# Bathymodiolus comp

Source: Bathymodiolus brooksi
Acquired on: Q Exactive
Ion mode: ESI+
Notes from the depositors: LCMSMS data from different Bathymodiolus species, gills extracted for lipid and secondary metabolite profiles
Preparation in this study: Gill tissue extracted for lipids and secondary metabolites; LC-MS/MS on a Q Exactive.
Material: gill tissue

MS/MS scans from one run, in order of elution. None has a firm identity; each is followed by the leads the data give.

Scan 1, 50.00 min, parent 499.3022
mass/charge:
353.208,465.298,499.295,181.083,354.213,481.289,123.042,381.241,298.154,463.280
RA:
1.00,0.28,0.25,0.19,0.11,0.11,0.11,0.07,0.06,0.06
Tentative composition C28H44NaO6+.

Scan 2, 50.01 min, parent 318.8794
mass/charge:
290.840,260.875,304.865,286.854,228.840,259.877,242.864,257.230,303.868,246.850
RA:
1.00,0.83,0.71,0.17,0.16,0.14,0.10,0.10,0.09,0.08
Reads as inorganic or metal-containing ion. (p = 0.80)

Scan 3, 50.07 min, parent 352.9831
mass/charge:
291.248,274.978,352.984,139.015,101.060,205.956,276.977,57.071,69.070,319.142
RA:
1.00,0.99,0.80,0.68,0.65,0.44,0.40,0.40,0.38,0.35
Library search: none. No confident formula. Fragments with one fitting formula: 101.060 C5H9O2+, 69.070 C5H9+.

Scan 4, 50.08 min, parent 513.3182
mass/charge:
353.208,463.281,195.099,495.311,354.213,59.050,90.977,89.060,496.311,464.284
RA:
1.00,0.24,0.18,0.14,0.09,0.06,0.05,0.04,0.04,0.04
Likely formula C29H46O6 ([M+Na]+, ion C29H46NaO6+).

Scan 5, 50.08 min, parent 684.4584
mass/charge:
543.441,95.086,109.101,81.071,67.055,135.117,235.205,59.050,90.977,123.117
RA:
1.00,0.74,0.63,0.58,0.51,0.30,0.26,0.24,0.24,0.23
Tentative composition C37H67NO8P+. (p = 0.83).
Peaks: 543.441 C35H59O4+; 235.205 C16H27O+; 135.117 C10H15+; 123.117 C9H15+; 109.101 C8H13+; 95.086 C7H11+; 81.071 C6H9+; 67.055 C5H7+; 59.050 C3H7O+

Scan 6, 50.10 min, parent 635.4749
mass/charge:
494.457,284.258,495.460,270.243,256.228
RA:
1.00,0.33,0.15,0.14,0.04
Probably PE-Cer 31:1;O3, C33H67N2O7P, as [M+H]+. (p = 0.73).
Peaks: 494.457 C31H60NO3+; 270.243 C16H32NO2+; 256.228 C15H30NO2+

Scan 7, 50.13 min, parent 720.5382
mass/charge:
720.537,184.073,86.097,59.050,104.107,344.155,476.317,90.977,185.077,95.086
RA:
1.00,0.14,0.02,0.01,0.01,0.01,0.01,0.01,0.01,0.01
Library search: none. No confident formula. Fragments with one fitting formula: 104.107 C5H14NO+, 86.097 C5H12N+, 59.050 C3H7O+.

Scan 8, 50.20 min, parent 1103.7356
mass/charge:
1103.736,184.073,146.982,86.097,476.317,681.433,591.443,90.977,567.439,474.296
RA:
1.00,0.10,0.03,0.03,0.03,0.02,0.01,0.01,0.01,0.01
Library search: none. No confident formula. Fragments with one fitting formula: 86.097 C5H12N+.

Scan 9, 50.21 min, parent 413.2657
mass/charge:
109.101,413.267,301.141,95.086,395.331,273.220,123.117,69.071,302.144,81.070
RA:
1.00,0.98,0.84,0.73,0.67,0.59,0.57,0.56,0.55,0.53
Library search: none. No confident formula. Fragments with one fitting formula: 123.117 C9H15+, 109.101 C8H13+, 95.086 C7H11+, 81.070 C6H9+, 69.071 C5H9+.

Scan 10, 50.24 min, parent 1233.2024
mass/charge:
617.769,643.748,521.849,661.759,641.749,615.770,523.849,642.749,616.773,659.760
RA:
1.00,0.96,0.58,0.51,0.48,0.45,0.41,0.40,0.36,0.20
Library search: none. No confident formula.

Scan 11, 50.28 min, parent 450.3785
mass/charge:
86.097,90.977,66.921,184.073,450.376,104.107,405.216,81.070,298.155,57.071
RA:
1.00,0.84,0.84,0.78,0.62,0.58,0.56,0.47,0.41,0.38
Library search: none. No confident formula. Fragments with one fitting formula: 104.107 C5H14NO+, 86.097 C5H12N+, 81.070 C6H9+.

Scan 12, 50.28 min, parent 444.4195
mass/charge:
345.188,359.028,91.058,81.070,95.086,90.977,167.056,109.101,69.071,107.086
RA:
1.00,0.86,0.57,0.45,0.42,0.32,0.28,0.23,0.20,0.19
Likely formula C30H50O ([M+NH4]+, ion C30H54NO+). Much of the strong signal is not assigned to this ion.

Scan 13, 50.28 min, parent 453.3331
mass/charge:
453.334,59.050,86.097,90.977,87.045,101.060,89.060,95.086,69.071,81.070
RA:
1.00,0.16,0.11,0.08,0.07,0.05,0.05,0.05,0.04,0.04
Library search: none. No confident formula. Fragments with one fitting formula: 101.060 C5H9O2+, 95.086 C7H11+, 89.060 C4H9O2+, 87.045 C4H7O2+, 86.097 C5H12N+, 81.070 C6H9+, 69.071 C5H9+.

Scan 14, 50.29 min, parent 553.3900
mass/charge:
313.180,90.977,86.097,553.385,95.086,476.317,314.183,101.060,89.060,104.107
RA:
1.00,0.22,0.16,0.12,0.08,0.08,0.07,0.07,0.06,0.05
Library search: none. No confident formula. Fragments with one fitting formula: 104.107 C5H14NO+, 101.060 C5H9O2+, 95.086 C7H11+, 89.060 C4H9O2+, 86.097 C5H12N+.

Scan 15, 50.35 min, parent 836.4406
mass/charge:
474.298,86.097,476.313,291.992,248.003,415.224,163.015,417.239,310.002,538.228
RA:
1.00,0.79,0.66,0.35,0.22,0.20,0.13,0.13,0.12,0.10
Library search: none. No confident formula. Fragments with one fitting formula: 86.097 C5H12N+.
